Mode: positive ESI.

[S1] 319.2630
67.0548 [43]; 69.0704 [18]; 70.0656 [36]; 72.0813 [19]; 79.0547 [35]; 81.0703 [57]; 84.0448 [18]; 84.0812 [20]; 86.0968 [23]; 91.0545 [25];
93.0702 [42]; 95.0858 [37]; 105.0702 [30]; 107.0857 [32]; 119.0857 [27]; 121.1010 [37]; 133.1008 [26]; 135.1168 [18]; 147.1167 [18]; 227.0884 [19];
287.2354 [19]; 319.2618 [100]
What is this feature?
Low-mass fragments fit 147.1167 C11H15+, 135.1168 C10H15+, 133.1008 C10H13+, 121.1010 C9H13+, 119.0857 C9H11+, 107.0857 C8H11+, 105.0702 C8H9+, 95.0858 C7H11+, 93.0702 C7H9+, 91.0545 C7H7+, 86.0968 C5H12N+, 84.0812 C5H10N+, 84.0448 C4H6NO+, 81.0703 C6H9+, 79.0547 C6H7+, 72.0813 C4H10N+, 70.0656 C4H8N+, 69.0704 C5H9+, 67.0548 C5H7+. No confident formula. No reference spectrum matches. tR 1.5 min.

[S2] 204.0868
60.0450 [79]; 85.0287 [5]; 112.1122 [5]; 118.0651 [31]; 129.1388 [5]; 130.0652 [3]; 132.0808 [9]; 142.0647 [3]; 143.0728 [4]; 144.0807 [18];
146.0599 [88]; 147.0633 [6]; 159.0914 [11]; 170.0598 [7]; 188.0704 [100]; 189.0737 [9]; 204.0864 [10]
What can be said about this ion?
Composition C8H14NO5+; not identified further. This scan alone may not settle the call. Much of the strong signal is not assigned to this ion. tR 1.5 min.

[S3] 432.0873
69.0339 [8] "C4H5O+"; 70.0657 [42] "C4H8N+"; 72.0814 [15] "C4H10N+"; 76.0222 [7] "C2H6NS+"; 81.0703 [6] "C6H9+"; 84.0448 [21] "C4H6NO+"; 84.0811 [23] "C5H10N+"; 86.0968 [21] "C5H12N+"; 98.9845 [31]; 112.0502 [6] "C4H6N3O+";
120.0443 [60] "C7H6NO+"; 129.1022 [7] "C6H13N2O+"; 130.0494 [8] "C5H8NO3+"; 136.0615 [17] "C4H10NO4+"; 137.0457 [7] "C5H13S2+"; 159.0910 [6] "C10H11N2+"; 162.0214 [8]; 179.0481 [7]; 201.0694 [13] "C8H13N2O2S+"; 261.0339 [15];
304.0952 [15]; 432.0861 [100] "C14H23N3NaO7S2+ precursor"
Identity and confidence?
Likely formula C14H23N3O7S2 ([M+Na]+, ion C14H23N3NaO7S2+). This ion alone may not settle the call. tR 1.6 min.

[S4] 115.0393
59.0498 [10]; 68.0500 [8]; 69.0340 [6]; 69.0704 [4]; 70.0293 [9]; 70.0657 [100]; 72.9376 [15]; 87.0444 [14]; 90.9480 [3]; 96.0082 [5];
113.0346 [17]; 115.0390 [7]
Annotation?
Mass differences fit CO to 87.0444. Low-mass fragments fit 87.0444 C4H7O2+, 70.0293 C3H4NO+, 69.0340 C4H5O+, 59.0498 C3H7O+. No confident formula. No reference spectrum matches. tR 1.6 min.

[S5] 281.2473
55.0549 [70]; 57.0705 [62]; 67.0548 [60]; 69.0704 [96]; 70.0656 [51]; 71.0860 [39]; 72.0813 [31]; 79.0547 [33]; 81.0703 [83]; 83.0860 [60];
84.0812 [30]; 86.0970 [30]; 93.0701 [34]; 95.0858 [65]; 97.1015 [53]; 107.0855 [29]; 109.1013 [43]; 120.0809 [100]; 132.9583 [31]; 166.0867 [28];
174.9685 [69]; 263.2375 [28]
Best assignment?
Mass differences fit H2O to 263.2375. Low-mass fragments fit 109.1013 C8H13+, 107.0855 C8H11+, 97.1015 C7H13+, 95.0858 C7H11+, 93.0701 C7H9+, 83.0860 C6H11+, 81.0703 C6H9+, 79.0547 C6H7+, 72.0813 C4H10N+, 71.0860 C5H11+, 70.0656 C4H8N+, 69.0704 C5H9+, 67.0548 C5H7+, 57.0705 C4H9+, 55.0549 C4H7+. No confident formula. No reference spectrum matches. tR 1.6 min.

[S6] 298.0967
55.0549 [8] "C4H7+"; 57.0705 [12] "C4H9+"; 61.0113 [5] "C2H5S+"; 67.0548 [7] "C5H7+"; 69.0704 [13] "C5H9+"; 70.0656 [7] "C4H8N+"; 71.0861 [6] "C5H11+"; 72.0813 [4]; 81.0703 [11] "C6H9+"; 83.0859 [8] "C6H11+";
84.0811 [6] "C5H10N+"; 93.0701 [5] "C7H9+"; 95.0858 [9] "C7H11+"; 97.1014 [6] "C7H13+"; 109.1013 [5] "C8H13+"; 121.1009 [5]; 135.1167 [5]; 136.0616 [100] "C5H6N5+ protonated adenine"; 137.0662 [4]; 172.9519 [4];
247.2412 [5]; 298.0965 [6] "C11H16N5O3S+ precursor"
Annotation?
Likely 5'-methylthioadenosine, CSCC1OC(n2cnc3c(N)ncnc32)C(O)C1O (C11H15N5O3S, [M+H]+). Likely class: 5'-deoxyribonucleosides. tR 1.6 min.
Candidates for C11H15N5O3S [M+H]+, with the chance of each: 5'-methylthioadenosine, CSCC1OC(n2cnc3c(N)ncnc32)C(O)C1O 81%; other 19%

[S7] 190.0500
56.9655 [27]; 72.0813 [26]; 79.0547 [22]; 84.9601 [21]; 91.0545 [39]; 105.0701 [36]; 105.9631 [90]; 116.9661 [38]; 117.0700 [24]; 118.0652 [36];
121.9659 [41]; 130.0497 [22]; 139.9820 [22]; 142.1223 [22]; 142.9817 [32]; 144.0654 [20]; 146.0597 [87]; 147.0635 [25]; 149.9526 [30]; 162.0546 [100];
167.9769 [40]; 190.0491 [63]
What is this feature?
Composition C10H8NO3+; not identified further. This ion alone may not settle the call. Much of the strong signal is not assigned to this ion. tR 1.6 min.

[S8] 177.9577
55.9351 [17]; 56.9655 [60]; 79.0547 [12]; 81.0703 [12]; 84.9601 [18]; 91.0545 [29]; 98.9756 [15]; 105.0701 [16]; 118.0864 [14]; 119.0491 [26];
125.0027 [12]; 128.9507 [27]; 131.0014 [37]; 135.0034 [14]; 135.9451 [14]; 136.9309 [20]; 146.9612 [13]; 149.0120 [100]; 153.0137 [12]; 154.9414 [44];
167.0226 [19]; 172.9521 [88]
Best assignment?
Reads as metal adduct ion. tR 1.6 min.

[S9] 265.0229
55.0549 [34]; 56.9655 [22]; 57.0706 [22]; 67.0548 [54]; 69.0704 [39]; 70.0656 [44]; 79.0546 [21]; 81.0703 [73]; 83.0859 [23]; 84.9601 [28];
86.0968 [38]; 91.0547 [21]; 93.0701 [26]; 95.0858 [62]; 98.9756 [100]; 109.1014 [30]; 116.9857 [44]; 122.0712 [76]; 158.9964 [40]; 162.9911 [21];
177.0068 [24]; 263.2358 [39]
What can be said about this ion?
Mass differences fit C6H12O6 to 84.9601. Low-mass fragments fit 70.0656 C4H8N+, 57.0706 C4H9+, 55.0549 C4H7+. No confident formula. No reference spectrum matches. tR 1.6 min.

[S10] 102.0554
55.0549 [7]; 56.0501 [11] "C3H6N+"; 56.9654 [50]; 57.0341 [16] "C3H5O+"; 58.0658 [7] "C3H8N+"; 60.0450 [13] "C2H6NO+"; 70.0131 [8]; 74.0241 [5] "C2H4NO2+"; 74.0605 [4] "C3H8NO+"; 79.0183 [31];
83.0132 [4]; 84.0448 [11] "C4H6NO+"; 84.9601 [4]; 85.0288 [100] "C4H5O2+"; 86.0321 [4]; 88.0235 [15]; 100.0759 [19]; 102.0552 [23] "C4H8NO2+ precursor"
Which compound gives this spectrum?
Likely formula C4H7NO2 ([M+H]+, ion C4H8NO2+). tR 1.6 min.
Candidates for C4H7NO2 [M+H]+, with the chance of each: Acetoacetamide, CC(=O)CC(N)=O 24%; other 76%

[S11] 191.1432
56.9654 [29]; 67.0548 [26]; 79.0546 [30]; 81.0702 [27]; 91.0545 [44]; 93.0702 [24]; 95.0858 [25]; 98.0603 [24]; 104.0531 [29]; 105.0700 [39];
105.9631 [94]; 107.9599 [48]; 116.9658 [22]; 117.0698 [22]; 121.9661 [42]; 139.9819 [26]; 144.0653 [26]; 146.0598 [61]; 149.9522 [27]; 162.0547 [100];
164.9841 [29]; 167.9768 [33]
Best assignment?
Low-mass fragments fit 117.0698 C9H9+, 105.0700 C8H9+, 95.0858 C7H11+, 93.0702 C7H9+, 91.0545 C7H7+, 81.0702 C6H9+, 79.0546 C6H7+, 67.0548 C5H7+. No confident formula. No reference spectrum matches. tR 1.6 min.

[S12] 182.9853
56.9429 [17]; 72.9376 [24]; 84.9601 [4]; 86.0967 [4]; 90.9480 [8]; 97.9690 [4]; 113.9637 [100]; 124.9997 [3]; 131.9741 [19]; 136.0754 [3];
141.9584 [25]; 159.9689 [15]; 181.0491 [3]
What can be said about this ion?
Reads as inorganic or metal-containing ion. tR 1.6 min.

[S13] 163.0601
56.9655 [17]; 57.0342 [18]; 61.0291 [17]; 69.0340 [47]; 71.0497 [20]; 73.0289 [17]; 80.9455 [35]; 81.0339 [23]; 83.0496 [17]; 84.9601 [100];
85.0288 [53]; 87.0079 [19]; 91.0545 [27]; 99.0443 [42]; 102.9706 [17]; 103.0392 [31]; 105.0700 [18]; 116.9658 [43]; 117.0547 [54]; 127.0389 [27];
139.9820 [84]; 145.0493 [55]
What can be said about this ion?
Mass differences fit H2O to 145.0493, CH2O2 to 117.0547, C2H4O2 to 103.0392, CH2O2 + H2O to 99.0443. Low-mass fragments fit 117.0547 C5H9O3+, 103.0392 C4H7O3+, 87.0079 C3H3O3+, 85.0288 C4H5O2+, 83.0496 C5H7O+, 73.0289 C3H5O2+, 71.0497 C4H7O+, 69.0340 C4H5O+, 61.0291 C2H5O2+, 57.0342 C3H5O+. No confident formula. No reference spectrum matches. tR 1.6 min.

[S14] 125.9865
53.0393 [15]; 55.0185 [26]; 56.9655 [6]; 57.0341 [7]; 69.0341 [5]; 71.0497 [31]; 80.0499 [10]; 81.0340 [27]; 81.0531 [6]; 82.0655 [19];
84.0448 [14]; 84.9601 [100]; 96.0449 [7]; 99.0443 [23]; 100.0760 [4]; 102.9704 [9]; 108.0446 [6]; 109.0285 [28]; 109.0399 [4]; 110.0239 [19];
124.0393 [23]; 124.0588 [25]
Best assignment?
No confident formula. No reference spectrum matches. tR 1.6 min.

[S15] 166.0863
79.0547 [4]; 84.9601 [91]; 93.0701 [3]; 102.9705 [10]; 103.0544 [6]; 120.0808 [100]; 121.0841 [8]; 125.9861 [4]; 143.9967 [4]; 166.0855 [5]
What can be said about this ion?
Composition C9H12NO2+; not identified further. Possibly formed in the source. Much of the strong signal is not assigned to this ion. tR 1.7 min.

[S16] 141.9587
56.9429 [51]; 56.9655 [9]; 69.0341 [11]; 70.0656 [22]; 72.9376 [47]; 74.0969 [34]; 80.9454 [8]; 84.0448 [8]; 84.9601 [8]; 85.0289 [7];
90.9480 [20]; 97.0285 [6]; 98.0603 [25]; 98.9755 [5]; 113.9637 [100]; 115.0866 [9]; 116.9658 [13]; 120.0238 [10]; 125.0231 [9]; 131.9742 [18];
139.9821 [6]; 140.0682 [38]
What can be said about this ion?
Probably not a sample metabolite as such: iron adduct ion, FeC3H4NO2+. tR 1.7 min.

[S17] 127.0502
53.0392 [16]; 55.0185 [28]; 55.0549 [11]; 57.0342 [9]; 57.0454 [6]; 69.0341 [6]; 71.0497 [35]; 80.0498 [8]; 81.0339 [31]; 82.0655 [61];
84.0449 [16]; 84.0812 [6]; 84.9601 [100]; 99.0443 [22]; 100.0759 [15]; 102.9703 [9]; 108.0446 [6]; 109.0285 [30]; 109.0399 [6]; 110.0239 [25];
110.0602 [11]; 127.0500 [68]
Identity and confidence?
Likely formula C5H6N2O2 ([M+H]+, ion C5H7N2O2+). tR 1.7 min.

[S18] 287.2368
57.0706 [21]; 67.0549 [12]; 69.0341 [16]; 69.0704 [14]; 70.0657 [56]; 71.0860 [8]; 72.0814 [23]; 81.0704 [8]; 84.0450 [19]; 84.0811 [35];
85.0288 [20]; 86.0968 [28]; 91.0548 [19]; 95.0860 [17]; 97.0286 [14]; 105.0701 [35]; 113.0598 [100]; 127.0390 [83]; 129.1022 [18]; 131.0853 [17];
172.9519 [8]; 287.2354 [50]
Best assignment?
Low-mass fragments fit 131.0853 C10H11+, 105.0701 C8H9+, 95.0860 C7H11+, 91.0548 C7H7+, 86.0968 C5H12N+, 85.0288 C4H5O2+, 84.0811 C5H10N+, 84.0450 C4H6NO+, 81.0704 C6H9+, 72.0814 C4H10N+, 71.0860 C5H11+, 70.0657 C4H8N+, 69.0704 C5H9+, 69.0341 C4H5O+, 67.0549 C5H7+, 57.0706 C4H9+. No confident formula. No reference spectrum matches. tR 1.7 min.

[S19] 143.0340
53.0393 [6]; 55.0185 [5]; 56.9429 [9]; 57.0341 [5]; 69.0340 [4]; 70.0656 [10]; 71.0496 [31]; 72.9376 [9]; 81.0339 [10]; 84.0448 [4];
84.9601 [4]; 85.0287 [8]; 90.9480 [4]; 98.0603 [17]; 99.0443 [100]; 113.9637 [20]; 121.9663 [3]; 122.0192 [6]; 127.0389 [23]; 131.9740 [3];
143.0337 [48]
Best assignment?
Mass differences fit CO2 to 99.0443. Low-mass fragments fit 85.0287 C4H5O2+, 81.0339 C5H5O+, 71.0496 C4H7O+, 57.0341 C3H5O+, 53.0393 C4H5+. No confident formula. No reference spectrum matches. tR 1.7 min.

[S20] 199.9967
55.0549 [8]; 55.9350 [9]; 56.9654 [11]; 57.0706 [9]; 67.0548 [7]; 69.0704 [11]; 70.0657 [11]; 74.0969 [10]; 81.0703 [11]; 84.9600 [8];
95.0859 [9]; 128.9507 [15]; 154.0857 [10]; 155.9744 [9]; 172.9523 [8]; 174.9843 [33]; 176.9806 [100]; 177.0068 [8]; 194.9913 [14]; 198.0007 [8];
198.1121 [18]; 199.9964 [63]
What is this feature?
Probably not a sample metabolite as such: iron adduct ion, FeC2H9N4O2Na+. tR 1.7 min.

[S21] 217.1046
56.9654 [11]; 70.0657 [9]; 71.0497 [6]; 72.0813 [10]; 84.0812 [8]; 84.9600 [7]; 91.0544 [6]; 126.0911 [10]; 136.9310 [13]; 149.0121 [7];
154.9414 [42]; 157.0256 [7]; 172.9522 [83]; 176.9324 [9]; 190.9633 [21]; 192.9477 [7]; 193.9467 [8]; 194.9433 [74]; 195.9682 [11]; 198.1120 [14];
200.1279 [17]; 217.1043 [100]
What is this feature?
Reads as inorganic or metal-containing ion. This scan alone may not settle the call. tR 1.7 min.

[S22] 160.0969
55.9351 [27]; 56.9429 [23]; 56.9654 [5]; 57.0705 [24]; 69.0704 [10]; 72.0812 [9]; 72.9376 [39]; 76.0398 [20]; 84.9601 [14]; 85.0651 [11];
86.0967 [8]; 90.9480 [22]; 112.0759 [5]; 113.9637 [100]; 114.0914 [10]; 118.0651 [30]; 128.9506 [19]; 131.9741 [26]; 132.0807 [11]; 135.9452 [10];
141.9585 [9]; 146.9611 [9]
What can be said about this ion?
Likely formula C7H13NO3 ([M+H]+, ion C7H14NO3+). Much of the strong signal is not assigned to this ion. tR 1.7 min.

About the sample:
Organism: Mus musculus
Instrument: Q Exactive Plus
Study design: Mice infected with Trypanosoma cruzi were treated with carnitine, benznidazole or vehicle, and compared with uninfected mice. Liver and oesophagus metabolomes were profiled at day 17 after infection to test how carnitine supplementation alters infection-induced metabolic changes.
Health: healthy
Treatment: uninfected, no treatment
Material: liver
Time: 17 days after infection
Strain: C3H/HeJ
Method: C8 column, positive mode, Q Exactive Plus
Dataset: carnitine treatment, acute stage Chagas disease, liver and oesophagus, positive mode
